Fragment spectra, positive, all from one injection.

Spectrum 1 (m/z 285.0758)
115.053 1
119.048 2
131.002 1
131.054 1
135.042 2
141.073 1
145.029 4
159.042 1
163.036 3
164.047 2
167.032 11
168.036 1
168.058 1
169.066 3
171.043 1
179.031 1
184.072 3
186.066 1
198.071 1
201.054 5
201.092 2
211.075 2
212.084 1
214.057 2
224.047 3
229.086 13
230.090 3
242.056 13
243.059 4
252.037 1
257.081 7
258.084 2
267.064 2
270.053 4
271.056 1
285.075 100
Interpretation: [M+H]+ of C16H12O5; best candidate, uncertain: Prunetin, COc1cc(O)c2c(=O)c(-c3ccc(O)cc3)coc2c1. Class: Isoflavonoids. Estimated probability 0.53. RT = 5.8 min.
Assigned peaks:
- 285.075 = precursor
- 267.064 = C16H11O4+
- 257.081 = C15H13O4+
- 242.056 = C14H10O4+•
- 229.086 = C14H13O3+
- 224.047 = C14H8O3+•
- 211.075 = C14H11O2+
- 201.054 = C12H9O3+
- 171.043 = C11H7O2+
- 164.047 = C9H8O3+•
- 145.029 = C9H5O2+
- 119.048 = C8H7O+
- 115.053 = C9H7+
Chance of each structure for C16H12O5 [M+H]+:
- Prunetin, COc1cc(O)c2c(=O)c(-c3ccc(O)cc3)coc2c1: 0.53
- 4,5-dihydroxy-7-methoxy-3-phenylchromen-2-one, COc1cc(O)c2c(O)c(-c3ccccc3)c(=O)oc2c1: 0.03
- other: 0.44

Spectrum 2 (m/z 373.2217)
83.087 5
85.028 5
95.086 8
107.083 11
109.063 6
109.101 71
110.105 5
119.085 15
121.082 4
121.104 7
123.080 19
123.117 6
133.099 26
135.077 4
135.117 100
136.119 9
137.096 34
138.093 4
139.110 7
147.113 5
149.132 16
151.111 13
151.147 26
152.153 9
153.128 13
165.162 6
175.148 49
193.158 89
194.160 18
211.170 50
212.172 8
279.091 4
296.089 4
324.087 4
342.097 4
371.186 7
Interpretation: Likely formula C19H32O7 ([M+H]+, ion C19H33O7+). Estimated probability 0.96. RT = 4.1 min.
Assigned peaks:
- 193.158 = C13H21O+
- 175.148 = C13H19+
- 153.128 = C10H17O+
- 151.147 = C11H19+
- 151.111 = C10H15O+
- 149.132 = C11H17+
- 137.096 = C9H13O+
- 135.117 = C10H15+
- 123.117 = C9H15+
- 123.080 = C8H11O+
- 119.085 = C9H11+
- 109.101 = C8H13+
- 95.086 = C7H11+
- 85.028 = C4H5O2+
Chance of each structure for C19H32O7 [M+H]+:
- CC1=CC(=O)CC(C)(C)C1CCC(C)OC1OC(CO)C(O)C(O)C1O: 0.12
- other: 0.88

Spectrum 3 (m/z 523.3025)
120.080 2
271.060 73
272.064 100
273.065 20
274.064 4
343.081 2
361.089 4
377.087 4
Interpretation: Ion formula probably C30H44NaO6+. Estimated probability 0.62. RT = 4.2 min.
Assigned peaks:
- 272.064 = C13H13NaO5+•
- 271.060 = C15H11O5+

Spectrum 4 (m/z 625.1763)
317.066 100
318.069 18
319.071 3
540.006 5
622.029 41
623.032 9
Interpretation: Ion formula C28H33O16+; adduct and structure open. A better scan would help confirm this. Estimated probability 0.95. RT = 4.0 min.
Assigned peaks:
- 317.066 = C16H13O7+

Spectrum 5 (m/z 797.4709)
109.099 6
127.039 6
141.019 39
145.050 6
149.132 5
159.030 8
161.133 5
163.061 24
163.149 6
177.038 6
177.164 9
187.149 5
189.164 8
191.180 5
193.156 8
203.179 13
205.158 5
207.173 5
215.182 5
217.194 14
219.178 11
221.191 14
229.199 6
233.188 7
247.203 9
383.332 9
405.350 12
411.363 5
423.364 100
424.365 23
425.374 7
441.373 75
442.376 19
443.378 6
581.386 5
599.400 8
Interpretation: By mass alone: 161.133 C12H17+, 127.039 C6H7O3+. Formula: undetermined. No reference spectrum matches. RT = 5.9 min

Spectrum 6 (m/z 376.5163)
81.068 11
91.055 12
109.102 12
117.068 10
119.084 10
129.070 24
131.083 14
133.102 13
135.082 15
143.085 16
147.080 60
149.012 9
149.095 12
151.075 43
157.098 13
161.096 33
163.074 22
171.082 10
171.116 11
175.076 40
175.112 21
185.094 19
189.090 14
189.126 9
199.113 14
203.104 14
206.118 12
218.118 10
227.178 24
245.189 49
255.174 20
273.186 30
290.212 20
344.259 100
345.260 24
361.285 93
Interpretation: By mass alone: 171.116 C13H15+, 143.085 C11H11+. Formula: undetermined. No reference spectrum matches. RT = 5.3 min

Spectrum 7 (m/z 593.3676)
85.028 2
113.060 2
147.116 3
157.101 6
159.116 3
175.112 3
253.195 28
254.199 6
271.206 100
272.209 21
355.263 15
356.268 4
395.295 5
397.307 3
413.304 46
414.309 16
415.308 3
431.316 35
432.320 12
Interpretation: Tentatively CC1C2C(CC3C4CC=C5CC(O)CCC5(C)C4CCC32C)OC12CCC(C)(COC1OC(CO)C(O)C(O)C1O)O2 or a related isomer (C33H52O9, [M+H]+). Class: Steroids and steroid derivatives. Estimated probability 0.50. RT = 4.8 min.
Assigned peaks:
- 431.316 = C27H43O4+
- 413.304 = C27H41O3+
- 395.295 = C27H39O2+
- 355.263 = C24H35O2+
- 271.206 = C19H27O+
- 253.195 = C19H25+
- 157.101 = C12H13+

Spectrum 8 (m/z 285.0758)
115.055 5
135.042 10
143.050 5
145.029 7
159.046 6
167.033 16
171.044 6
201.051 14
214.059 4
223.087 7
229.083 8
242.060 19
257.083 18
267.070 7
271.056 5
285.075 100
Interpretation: Ion formula C16H13O5+; adduct and structure open. RT = 4.3 min

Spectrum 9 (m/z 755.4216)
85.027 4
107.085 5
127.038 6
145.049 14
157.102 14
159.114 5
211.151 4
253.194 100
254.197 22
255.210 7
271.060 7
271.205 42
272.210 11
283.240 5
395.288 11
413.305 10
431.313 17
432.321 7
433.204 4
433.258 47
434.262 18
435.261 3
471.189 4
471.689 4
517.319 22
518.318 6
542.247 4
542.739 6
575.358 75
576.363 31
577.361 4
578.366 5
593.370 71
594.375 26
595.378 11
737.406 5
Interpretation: Tentatively CC1C2C(CC3C4CC=C5CC(OC6OC(CO)C(O)C(O)C6O)CCC5(C)C4CCC32C)OC12CCC(C)(COC1OC(CO)C(O)C(O)C1O)O2 or a related isomer (C39H62O14, [M+H]+). Estimated probability 0.51. RT = 4.9 min.
Assigned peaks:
- 737.406 = C39H61O13+
- 593.370 = C33H53O9+
- 575.358 = C33H51O8+
- 517.319 = C23H49O12+
- 433.258 = C25H37O6+
- 431.313 = C27H43O4+
- 413.305 = C27H41O3+
- 283.240 = C21H31+
- 271.205 = C19H27O+
- 271.060 = C15H11O5+
- 255.210 = C19H27+
- 253.194 = C19H25+
- 145.049 = C6H9O4+
- 127.038 = C6H7O3+
- 107.085 = C8H11+
- 85.027 = C4H5O2+
Chance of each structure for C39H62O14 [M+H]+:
- CC1C2C(CC3C4CC=C5CC(OC6OC(CO)C(O)C(O)C6O)CCC5(C)C4CCC32C)OC12CCC(C)(COC1OC(CO)C(O)C(O)C1O)O2: 0.24
- C=C(CCC1(O)OC2CC3C4CC=C5CC(OC6OC(CO)C(O)C(O)C6O)CCC5(C)C4CCC3(C)C2C1C)COC1OC(CO)C(O)C(O)C1O (in silico): 0.09
- other: 0.67

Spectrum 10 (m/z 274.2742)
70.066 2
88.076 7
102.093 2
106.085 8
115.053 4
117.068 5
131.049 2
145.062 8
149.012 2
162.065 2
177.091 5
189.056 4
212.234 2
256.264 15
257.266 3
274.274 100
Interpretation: Ion formula C16H36NO2+; adduct and structure open. RT = 5.7 min

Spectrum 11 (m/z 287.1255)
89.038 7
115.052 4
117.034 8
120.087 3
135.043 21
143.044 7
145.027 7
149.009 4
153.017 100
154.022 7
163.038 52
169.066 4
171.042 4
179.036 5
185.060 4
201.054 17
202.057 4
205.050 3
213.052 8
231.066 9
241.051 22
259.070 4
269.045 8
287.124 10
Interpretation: Likely calcium adduct ion: CaC9H24N2O4Na+. Estimated probability 0.50. RT = 4.4 min

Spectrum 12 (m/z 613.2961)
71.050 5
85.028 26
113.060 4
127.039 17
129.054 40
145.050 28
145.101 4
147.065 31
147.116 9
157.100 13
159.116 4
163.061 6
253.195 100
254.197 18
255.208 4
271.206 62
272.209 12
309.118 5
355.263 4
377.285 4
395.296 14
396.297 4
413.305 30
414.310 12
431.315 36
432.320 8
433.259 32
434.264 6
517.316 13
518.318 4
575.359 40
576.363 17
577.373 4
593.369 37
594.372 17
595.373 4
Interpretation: By mass alone: 147.116 C11H15+, 129.054 C6H9O3+, 127.039 C6H7O3+, 85.028 C4H5O2+. Formula: undetermined. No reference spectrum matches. RT = 4.9 min

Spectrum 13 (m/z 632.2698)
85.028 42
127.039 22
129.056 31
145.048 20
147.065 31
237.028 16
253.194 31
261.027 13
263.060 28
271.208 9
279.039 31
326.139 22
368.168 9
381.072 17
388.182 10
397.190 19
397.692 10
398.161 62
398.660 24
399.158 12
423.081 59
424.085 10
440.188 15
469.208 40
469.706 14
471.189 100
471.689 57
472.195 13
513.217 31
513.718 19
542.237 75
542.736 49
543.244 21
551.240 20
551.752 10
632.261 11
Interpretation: By mass alone: 127.039 C6H7O3+, 85.028 C4H5O2+. Formula: undetermined. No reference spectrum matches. RT = 4.9 min

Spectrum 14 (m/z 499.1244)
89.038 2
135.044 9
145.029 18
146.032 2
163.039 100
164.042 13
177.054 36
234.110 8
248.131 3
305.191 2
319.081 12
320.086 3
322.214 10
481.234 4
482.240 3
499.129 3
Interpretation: Formula: undetermined. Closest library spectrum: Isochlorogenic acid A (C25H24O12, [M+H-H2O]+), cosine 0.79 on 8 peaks; too weak to name it. RT = 4.0 min

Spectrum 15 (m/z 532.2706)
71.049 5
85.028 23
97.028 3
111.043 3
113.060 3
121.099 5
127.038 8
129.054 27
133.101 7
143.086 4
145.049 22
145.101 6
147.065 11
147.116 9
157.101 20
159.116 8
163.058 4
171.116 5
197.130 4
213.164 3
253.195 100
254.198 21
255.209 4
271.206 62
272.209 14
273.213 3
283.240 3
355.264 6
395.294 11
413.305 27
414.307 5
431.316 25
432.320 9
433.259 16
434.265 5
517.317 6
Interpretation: By mass alone: 159.116 C12H15+, 157.101 C12H13+, 147.116 C11H15+, 145.101 C11H13+, 133.101 C10H13+, 129.054 C6H9O3+, 85.028 C4H5O2+, 71.049 C4H7O+. Formula: undetermined. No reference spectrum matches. RT = 4.9 min

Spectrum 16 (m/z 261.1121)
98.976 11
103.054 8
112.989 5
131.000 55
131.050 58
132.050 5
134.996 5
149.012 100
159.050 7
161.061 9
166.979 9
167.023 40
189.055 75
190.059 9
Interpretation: Ion formula C15H17O4+; adduct and structure open. A better scan would help confirm this. Much of the strong signal is not assigned to this ion. RT = 5.3 min

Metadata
Source given for the study: food metagenome
Mass spectrometer: maXis
Preparation in this study: Standard ethanol extraction of food; C18 reversed-phase UHPLC, Bruker maXis Impact, positive polarity LC-MS/MS.
Method: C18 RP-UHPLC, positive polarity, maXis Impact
Extract: ethanol
Material: food
Food item: granola bar with chocolate
Study: GFOP - Food - Plate9 complex
Tags: Global FoodOmics, GFOP, food, complex, metabolome, microbiome
